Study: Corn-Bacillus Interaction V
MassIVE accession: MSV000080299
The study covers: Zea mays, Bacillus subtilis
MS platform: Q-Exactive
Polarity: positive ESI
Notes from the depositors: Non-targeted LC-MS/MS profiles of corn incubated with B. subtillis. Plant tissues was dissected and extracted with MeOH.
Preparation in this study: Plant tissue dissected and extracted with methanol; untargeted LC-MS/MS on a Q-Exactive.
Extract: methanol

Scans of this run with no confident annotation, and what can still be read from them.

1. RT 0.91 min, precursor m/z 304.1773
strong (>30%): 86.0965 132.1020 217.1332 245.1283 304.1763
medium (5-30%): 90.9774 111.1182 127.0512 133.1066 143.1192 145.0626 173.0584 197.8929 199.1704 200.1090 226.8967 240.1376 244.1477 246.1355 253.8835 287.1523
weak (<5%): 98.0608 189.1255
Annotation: Tentatively N=C(N)NCCCC1NC(=O)C(Cc2ccccc2)NC1=O or a related isomer (C15H21N5O2, [M+H]+). Confidence 0.70.
Fragment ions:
  86.0965: C5H12N+
  98.0608: C5H8NO+
  127.0512: C5H7N2O2+
  132.1020: C6H14NO2+
  145.0626: C8H7N3+•
  173.0584: C9H7N3O+•
  217.1332: C13H17N2O+
  240.1376: C14H16N4+•
  245.1283: C14H17N2O2+
  246.1355: C12H16N5O+
  304.1763: C15H22N5O2+ precursor
Ranked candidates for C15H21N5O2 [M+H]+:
  N=C(N)NCCCC1NC(=O)C(Cc2ccccc2)NC1=O 0.70
  none of these 0.30

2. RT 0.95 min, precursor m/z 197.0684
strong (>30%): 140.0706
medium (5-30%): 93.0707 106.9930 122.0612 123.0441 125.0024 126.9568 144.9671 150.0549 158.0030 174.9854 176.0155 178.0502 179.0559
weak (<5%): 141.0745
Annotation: Low-mass fragments fit 140.0706 C7H10NO2+, 123.0441 C7H7O2+. No confident formula. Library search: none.

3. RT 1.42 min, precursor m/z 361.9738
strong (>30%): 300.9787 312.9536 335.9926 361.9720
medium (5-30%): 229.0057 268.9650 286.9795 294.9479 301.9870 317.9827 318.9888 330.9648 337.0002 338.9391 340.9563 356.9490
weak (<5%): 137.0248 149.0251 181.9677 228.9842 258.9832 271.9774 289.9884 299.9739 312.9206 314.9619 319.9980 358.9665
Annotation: Likely inorganic or metal-containing ion. Confidence 0.65.

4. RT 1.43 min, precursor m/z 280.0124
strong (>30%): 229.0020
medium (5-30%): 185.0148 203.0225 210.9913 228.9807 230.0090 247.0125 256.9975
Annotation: Candidate ion formulas, none certain: C8H10NO8S+ (score 0.35, explains 51%). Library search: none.

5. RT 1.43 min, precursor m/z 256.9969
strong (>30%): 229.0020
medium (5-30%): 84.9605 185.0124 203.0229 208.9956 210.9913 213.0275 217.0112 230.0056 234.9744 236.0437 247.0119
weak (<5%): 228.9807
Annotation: Neutral losses: CO to 229.0020, CH2O2 to 210.9913. No confident formula. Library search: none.

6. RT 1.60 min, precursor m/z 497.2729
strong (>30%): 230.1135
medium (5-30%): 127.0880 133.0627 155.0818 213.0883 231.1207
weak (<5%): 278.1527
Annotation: Tentatively CCC(C)C(NC(=O)C1CCCN1C(=O)CN)C(=O)N1CCCC1C(=O)NC(CC(N)=O)C(=O)O or a related isomer (C22H36N6O7, [M+H]+). Class: Polypeptides. Confidence 0.52.
Fragment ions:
  155.0818: C7H11N2O2+
  213.0883: C10H9N6+
  230.1135: C9H16N3O4+
  231.1207: C7H15N6O3+
Ranked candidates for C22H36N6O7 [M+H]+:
  CCC(C)C(NC(=O)C1CCCN1C(=O)CN)C(=O)N1CCCC1C(=O)NC(CC(N)=O)C(=O)O 0.30
  CC(C)CC(NC(=O)C1CCCN1C(=O)CN)C(=O)N1CCCC1C(=O)NC(CC(N)=O)C(=O)O (in silico) 0.10
  none of these 0.60

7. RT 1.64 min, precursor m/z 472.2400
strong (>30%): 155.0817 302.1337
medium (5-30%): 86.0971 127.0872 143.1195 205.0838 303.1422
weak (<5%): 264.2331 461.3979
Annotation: Likely formula C20H33N5O8 ([M+H]+, ion C20H34N5O8+).

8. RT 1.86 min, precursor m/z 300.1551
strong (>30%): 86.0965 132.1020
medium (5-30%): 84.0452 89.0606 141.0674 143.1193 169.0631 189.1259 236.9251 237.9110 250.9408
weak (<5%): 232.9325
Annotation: Low-mass fragments fit 132.1020 C6H14NO2+, 86.0965 C5H12N+. Commonly read as 86.0965 (leucine or isoleucine immonium), though other structures fit. Candidate ion formulas, none certain: C13H22N3O5+ (score 0.17, explains 39%). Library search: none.

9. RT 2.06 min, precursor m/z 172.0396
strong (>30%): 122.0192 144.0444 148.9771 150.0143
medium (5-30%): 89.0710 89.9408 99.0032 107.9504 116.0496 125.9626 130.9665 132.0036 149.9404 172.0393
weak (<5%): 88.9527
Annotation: Best ion formula, uncertain: C10H6NO2+. The call may need more than this one scan. Some main peaks are unassigned, so the spectrum may be mixed.

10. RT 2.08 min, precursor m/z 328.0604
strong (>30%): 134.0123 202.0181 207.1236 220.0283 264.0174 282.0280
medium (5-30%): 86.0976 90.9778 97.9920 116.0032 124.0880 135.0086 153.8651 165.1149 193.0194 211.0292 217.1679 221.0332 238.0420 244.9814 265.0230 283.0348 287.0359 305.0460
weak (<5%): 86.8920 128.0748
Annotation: Probably not a sample metabolite as such: calcium adduct ion, CaC14H17O5Na+. Confidence 0.57.

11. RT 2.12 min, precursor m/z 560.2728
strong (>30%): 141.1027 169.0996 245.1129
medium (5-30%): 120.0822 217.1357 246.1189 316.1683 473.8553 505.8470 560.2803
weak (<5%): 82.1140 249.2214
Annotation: [M+H]+ of C27H37N5O8; probably CC(N)C(=O)N1CCCC1C(=O)NC(Cc1ccccc1)C(=O)N1CCCC1C(=O)NC(CCC(=O)O)C(=O)O or a near isomer. Class: Polypeptides. Confidence 0.76.
Fragment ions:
  141.1027: C7H13N2O+
  245.1129: C10H17N2O5+
  249.2214: C17H29O+
Ranked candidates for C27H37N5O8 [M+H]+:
  CC(N)C(=O)N1CCCC1C(=O)NC(Cc1ccccc1)C(=O)N1CCCC1C(=O)NC(CCC(=O)O)C(=O)O 0.76
  none of these 0.24

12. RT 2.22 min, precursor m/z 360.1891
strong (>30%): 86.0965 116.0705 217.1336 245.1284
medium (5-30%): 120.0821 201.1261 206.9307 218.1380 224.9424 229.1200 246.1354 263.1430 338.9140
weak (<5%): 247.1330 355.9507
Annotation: Low-mass fragments fit 116.0705 C5H10NO2+, 86.0965 C5H12N+. Commonly read as 86.0965 (leucine or isoleucine immonium), though other structures fit. No confident formula. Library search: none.

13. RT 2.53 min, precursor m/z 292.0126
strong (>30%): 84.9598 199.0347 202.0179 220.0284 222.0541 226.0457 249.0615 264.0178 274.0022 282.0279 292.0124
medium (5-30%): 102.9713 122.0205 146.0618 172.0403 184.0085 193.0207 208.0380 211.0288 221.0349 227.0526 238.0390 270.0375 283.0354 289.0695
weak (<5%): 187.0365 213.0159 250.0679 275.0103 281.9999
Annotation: Neutral losses: H2O to 274.0022, CO to 264.0178. No confident formula. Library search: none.

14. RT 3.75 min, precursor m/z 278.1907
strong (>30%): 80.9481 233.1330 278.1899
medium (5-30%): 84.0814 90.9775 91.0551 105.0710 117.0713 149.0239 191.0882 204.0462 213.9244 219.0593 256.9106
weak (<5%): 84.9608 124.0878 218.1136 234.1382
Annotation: Composition C20H24N+; not identified further. This scan alone may not settle the call.

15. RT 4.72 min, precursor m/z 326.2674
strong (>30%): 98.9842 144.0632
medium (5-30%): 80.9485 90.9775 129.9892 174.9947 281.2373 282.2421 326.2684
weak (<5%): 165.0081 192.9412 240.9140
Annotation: Composition C17H37NNaO3+; not identified further. This ion alone may not settle the call.
